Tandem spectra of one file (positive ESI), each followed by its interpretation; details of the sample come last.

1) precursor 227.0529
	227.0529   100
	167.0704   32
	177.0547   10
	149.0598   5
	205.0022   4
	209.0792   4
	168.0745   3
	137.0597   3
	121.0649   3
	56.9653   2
Ion formula C8H12NaO6+; adduct and structure open. Another ion of the same compound would help confirm this. Eluted at 25 s.

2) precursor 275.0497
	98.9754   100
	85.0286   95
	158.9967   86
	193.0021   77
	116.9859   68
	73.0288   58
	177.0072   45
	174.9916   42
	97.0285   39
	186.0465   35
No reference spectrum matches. No confident formula. By mass alone: 85.0286 C4H5O2+, 73.0288 C3H5O2+. Eluted at 18 s.

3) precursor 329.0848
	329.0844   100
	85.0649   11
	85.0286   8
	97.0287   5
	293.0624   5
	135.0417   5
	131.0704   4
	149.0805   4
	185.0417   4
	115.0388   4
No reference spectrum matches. Ranked ion formulas (unconfirmed): C13H12F3N4O3+, score 0.34. By mass alone: 115.0388 C5H7O3+, 85.0286 C4H5O2+. Eluted at 26 s.

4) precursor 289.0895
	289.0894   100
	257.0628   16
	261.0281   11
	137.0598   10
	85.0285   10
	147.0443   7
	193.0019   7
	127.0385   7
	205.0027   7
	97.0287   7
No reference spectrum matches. No confident formula. Mass differences fit CH4O to 257.0628, C6H10O5 to 127.0385. By mass alone: 97.0287 C5H5O2+, 85.0285 C4H5O2+. Eluted at 25 s.

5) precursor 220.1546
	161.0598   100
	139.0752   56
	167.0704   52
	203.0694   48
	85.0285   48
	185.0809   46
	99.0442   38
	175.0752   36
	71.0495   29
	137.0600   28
Tentative composition C10H22NO4+. A better scan would help confirm this. Eluted at 27 s.

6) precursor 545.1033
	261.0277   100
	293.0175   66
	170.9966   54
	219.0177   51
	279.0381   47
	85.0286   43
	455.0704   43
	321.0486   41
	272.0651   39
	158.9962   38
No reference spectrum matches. No confident formula. By mass alone: 85.0286 C4H5O2+. Eluted at 19 s.

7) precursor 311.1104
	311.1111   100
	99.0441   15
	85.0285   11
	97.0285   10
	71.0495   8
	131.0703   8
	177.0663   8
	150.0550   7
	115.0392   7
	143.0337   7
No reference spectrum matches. No confident formula. By mass alone: 115.0392 C5H7O3+, 85.0285 C4H5O2+, 71.0495 C4H7O+. Eluted at 27 s.

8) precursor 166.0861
	166.0863   100 <C9H12NO2+ (precursor)>
	84.9599   53
	73.0288   45 <C3H5O2+>
	148.0757   21 <C9H10NO+>
	96.0445   16 <C5H6NO+>
	120.0808   16 <C8H10N+>
	71.0495   16 <C4H7O+>
	55.0184   14 <C3H3O+>
	147.0553   14
	149.0447   11
Ion formula C9H12NO2+; adduct and structure open. Eluted at 23 s.

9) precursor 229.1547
	229.1548   100 <C11H21N2O3+ (precursor)>
	142.0863   14 <C7H12NO2+>
	70.0654   7 <C4H8N+>
	212.0921   4
	212.1278   4 <C11H18NO3+>
	170.0812   3 <C8H12NO3+>
	210.0761   3
	211.1078   3
	96.0443   3 <C5H6NO+>
	97.0284   3 <C5H5O2+>
Tentative composition C11H21N2O3+. Eluted at 22 s.

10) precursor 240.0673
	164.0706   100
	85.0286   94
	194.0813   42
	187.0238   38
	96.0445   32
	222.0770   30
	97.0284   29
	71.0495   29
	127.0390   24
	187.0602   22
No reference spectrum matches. No confident formula. By mass alone: 85.0286 C4H5O2+. Eluted at 22 s.

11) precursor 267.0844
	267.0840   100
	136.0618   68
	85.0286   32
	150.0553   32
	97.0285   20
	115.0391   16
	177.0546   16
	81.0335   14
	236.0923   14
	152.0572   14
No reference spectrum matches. No confident formula. By mass alone: 115.0391 C5H7O3+, 85.0286 C4H5O2+. Eluted at 26 s.

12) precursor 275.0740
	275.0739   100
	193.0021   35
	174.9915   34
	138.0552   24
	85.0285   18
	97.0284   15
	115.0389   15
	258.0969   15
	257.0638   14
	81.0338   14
Tentative composition C9H16NaO8+. Another ion of the same compound would help confirm this. Eluted at 25 s.

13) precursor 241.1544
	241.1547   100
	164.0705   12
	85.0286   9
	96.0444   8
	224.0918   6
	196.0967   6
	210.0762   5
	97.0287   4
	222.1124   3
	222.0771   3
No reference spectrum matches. Ranked ion formulas (unconfirmed): C12H21N2O3+, score 0.56. Top candidate: [M+H]+ of C12H20N2O3. If C12H21N2O3+: peaks explained: 196.0967 C10H14NO3+, 164.0705 C9H10NO2+, 97.0287 C5H5O2+, 96.0444 C5H6NO+, 85.0286 C4H5O2+. Mass differences fit C2H7N to 196.0967. Eluted at 24 s.

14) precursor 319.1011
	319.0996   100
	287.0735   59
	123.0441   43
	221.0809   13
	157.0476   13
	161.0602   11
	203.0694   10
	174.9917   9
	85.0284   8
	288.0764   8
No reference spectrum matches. No confident formula. Mass differences fit C6H10O5 to 157.0476. By mass alone: 85.0284 C4H5O2+. Eluted at 24 s.

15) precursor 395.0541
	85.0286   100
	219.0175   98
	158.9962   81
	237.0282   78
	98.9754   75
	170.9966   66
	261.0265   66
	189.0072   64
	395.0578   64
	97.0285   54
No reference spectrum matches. No confident formula. By mass alone: 85.0286 C4H5O2+. Eluted at 19 s.

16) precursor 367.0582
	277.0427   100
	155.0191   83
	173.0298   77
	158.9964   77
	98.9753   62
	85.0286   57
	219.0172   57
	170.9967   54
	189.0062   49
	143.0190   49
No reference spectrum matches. No confident formula. By mass alone: 85.0286 C4H5O2+. Eluted at 18 s.

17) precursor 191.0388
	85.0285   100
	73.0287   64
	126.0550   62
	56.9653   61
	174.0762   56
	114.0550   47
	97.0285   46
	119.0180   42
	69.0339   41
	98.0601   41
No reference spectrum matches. No confident formula. By mass alone: 85.0285 C4H5O2+, 73.0287 C3H5O2+, 69.0339 C4H5O+. Eluted at 19 s.

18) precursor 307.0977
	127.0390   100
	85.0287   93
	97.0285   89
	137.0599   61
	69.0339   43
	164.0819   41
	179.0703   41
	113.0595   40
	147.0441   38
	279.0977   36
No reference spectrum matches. Ranked ion formulas (unconfirmed): C19H15O4+, score 0.10. By mass alone: 85.0287 C4H5O2+, 69.0339 C4H5O+. Eluted at 27 s.

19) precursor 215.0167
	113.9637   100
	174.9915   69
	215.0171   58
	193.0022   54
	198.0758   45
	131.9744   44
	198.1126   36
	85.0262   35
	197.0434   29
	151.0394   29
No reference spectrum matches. No confident formula. Eluted at 23 s.

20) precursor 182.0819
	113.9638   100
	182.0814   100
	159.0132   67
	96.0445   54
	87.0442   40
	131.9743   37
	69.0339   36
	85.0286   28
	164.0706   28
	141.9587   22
Tentative composition C9H12NO3+. A better scan would help confirm this. Eluted at 20 s.

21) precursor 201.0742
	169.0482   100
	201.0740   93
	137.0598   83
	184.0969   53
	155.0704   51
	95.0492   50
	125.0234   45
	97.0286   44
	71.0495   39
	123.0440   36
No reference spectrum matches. No confident formula. Mass differences fit CH4O to 169.0482. By mass alone: 71.0495 C4H7O+. Eluted at 26 s.

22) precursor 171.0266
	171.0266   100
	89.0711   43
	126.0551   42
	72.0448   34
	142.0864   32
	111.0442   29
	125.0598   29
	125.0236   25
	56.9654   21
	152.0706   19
Tentative composition C5H8NaO5+. This spectrum alone may not be enough to confirm it. Much of the strong signal is not assigned to this ion. Eluted at 25 s.

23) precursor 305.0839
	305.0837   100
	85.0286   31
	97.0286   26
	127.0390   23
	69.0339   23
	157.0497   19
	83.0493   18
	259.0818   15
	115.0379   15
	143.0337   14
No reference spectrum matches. No confident formula. By mass alone: 85.0286 C4H5O2+, 69.0339 C4H5O+. Eluted at 21 s.

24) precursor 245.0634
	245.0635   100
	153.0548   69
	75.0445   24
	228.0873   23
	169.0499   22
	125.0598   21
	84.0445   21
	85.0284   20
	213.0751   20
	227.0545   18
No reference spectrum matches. No confident formula. By mass alone: 85.0284 C4H5O2+, 84.0445 C4H6NO+, 75.0445 C3H7O2+. Possible markers: 84.0445 (glutamate or glutamine fragment). Eluted at 26 s.

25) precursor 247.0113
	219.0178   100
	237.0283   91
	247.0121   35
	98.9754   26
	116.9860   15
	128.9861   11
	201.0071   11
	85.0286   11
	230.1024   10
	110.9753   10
Probably not a sample metabolite as such: calcium adduct ion, CaC7H11O7+. Eluted at 18 s.

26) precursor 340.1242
	171.0653   100 <C8H11O4+>
	85.0286   65 <C4H5O2+>
	157.0497   59 <C7H9O4+>
	71.0131   36 <C3H3O2+>
	83.0493   32 <C5H7O+>
	117.0183   25 <C4H5O4+>
	175.0602   24 <C7H11O5+>
	111.0441   22 <C6H7O2+>
	189.0759   18 <C8H13O5+>
	143.0704   11 <C7H11O3+>
Likely formula C12H18O10 ([M+NH4]+, ion C12H22NO10+). Eluted at 21 s.
Structure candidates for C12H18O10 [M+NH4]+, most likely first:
- Lepidimoic acid, CC1OC(O)C(OC2OC(C(=O)O)=CC(O)C2O)C(O)C1O: 0.17
- CC(O)C(O)C(O)C(C=O)OC1OC(C(=O)O)=CC(O)C1O: 0.03
- none of these: 0.80

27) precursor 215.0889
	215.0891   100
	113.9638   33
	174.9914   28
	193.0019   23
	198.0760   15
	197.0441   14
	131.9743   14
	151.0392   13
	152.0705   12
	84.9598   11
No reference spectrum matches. No confident formula. Eluted at 24 s.

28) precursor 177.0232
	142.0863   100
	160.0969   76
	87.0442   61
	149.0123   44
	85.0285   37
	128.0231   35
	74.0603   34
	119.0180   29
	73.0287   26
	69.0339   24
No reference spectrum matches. No confident formula. By mass alone: 87.0442 C4H7O2+, 85.0285 C4H5O2+, 73.0287 C3H5O2+, 69.0339 C4H5O+. Eluted at 20 s.

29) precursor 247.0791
	247.0795   100 <C9H12N4NaO3+ (precursor)>
	215.0527   89 <C8H8N4NaO2+>
	174.9914   63
	230.1385   62
	96.0445   56 <C5H6NO+>
	193.0021   47
	85.0286   43 <C4H5O2+>
	84.0446   30 <C4H6NO+>
	198.1125   28
	153.0550   28
Tentative composition C9H12N4NaO3+. Another ion of the same compound would help confirm this. Eluted at 24 s.

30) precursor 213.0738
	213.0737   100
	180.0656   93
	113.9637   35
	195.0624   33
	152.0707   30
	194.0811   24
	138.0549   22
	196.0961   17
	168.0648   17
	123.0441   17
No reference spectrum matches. No confident formula. Mass differences fit H2O to 195.0624. Eluted at 26 s.

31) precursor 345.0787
	345.0807   100 <C12H18NaO10+ (precursor)>
	85.0286   99 <C4H5O2+>
	152.0568   62
	129.0546   43 <C6H9O3+>
	103.0390   40 <C4H7O3+>
	71.0495   35 <C4H7O+>
	149.0447   28 <C5H9O5+>
	97.0284   28 <C5H5O2+>
	327.0674   25 <C12H16NaO9+>
	229.0686   24 <C8H14NaO6+>
Likely formula C12H18O10 ([M+Na]+, ion C12H18NaO10+). A better scan would help confirm this. Eluted at 21 s.

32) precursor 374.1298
	85.0286   100 <C4H5O2+>
	159.0290   81 <C6H7O5+>
	105.0183   76 <C3H5O4+>
	97.0285   64 <C5H5O2+>
	177.0394   64 <C6H9O6+>
	127.0390   40 <C6H7O3+>
	91.0390   38 <C3H7O3+>
	145.0496   35 <C6H9O4+>
	131.0340   32 <C5H7O4+>
	143.0340   29 <C6H7O4+>
Likely formula C12H20O12 ([M+NH4]+, ion C12H24NO12+). Eluted at 21 s.
Structure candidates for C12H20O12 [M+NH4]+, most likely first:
- OCC1OC(CO)(OC23OC(CO)C(O)C(O)C2(O)O3)C(O)C1O: 0.07
- O=C(O)C1(OC2OC(CO)C(O)C(O)C2O)OC(CO)C(O)C1O: 0.04
- none of these: 0.89

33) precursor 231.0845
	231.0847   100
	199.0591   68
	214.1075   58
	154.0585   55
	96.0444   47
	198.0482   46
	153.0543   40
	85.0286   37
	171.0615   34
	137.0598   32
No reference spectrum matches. No confident formula. Mass differences fit CH4O to 199.0591. By mass alone: 85.0286 C4H5O2+. Eluted at 27 s.

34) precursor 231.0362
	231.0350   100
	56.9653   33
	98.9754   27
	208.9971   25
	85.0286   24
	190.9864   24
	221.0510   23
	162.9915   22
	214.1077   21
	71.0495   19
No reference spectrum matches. No confident formula. By mass alone: 85.0286 C4H5O2+. Eluted at 18 s.

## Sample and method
Source: Mus musculus
Instrument: Q Exactive
Study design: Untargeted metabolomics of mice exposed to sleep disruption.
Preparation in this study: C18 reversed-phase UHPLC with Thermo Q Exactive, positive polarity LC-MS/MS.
Treatment: sleep disruption (group not specified)
Strain: C57BL/6N
Method: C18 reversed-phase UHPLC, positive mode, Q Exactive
Dataset: ONR MouseStudy
Repository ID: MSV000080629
